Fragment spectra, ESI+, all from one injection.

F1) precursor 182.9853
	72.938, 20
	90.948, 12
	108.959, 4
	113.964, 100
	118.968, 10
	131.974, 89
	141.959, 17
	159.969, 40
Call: Likely inorganic or metal-containing ion. (p = 0.80). Eluted at 0.1 min.

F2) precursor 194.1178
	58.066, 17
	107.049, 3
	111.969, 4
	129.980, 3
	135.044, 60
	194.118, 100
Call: [M]+ of C11H16NO2; best candidate, uncertain: (4-carboxyphenyl)methyl-trimethylazanium, C[N+](C)(C)Cc1ccc(C(=O)O)cc1. (p = 0.58). Eluted at 0.1 min.
Annotated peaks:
  58.066 C3H8N+
  107.049 C7H7O+
  135.044 C8H7O2+
  194.118 precursor
Possible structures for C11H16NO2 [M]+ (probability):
  (4-carboxyphenyl)methyl-trimethylazanium, C[N+](C)(C)Cc1ccc(C(=O)O)cc1, p=58%
  (3-carboxyphenyl)methyl-trimethylazanium, C[N+](C)(C)Cc1cccc(C(=O)O)c1, p=6%
  other, p=36%

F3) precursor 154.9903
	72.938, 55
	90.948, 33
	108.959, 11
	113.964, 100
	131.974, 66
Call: Likely inorganic or metal-containing ion. (p = 0.80). Eluted at 0.1 min.

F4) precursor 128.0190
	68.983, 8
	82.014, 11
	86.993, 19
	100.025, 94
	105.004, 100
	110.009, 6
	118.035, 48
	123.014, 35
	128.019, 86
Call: Probably not a sample metabolite as such: magnesium adduct ion, MgC3H6NO3+. (p = 0.73). Eluted at 0.3 min.

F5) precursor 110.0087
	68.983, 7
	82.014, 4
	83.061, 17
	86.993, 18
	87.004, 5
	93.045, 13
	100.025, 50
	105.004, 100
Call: Probably not a sample metabolite as such: magnesium adduct ion, MgC3H4NO2+. (p = 0.80). Eluted at 0.3 min.

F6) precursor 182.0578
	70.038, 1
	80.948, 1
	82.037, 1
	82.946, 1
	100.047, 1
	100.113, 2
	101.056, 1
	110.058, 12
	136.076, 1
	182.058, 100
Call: Ion formula probably C7H13KNO2+. This ion alone may not settle the call. Eluted at 0.3 min.

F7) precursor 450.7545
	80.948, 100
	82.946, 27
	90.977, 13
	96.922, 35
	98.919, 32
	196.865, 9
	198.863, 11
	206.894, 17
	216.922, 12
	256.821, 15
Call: Likely inorganic or metal-containing ion. (p = 0.80). Eluted at 0.3 min.

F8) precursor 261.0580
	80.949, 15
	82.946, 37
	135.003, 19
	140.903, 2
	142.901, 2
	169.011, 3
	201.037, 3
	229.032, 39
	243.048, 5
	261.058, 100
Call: Ion C8H14NaO8+, likely [M+Na]+ of C8H14O8; structure open. Eluted at 0.4 min.

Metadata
Organism: Homo sapiens
Mass spectrometer: Q Exactive
Extract: methanol-water (4:1)
Method: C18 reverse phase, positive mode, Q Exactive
Material: cerebrospinal fluid
Clinical group: Alzheimer's disease or chronic illness
Data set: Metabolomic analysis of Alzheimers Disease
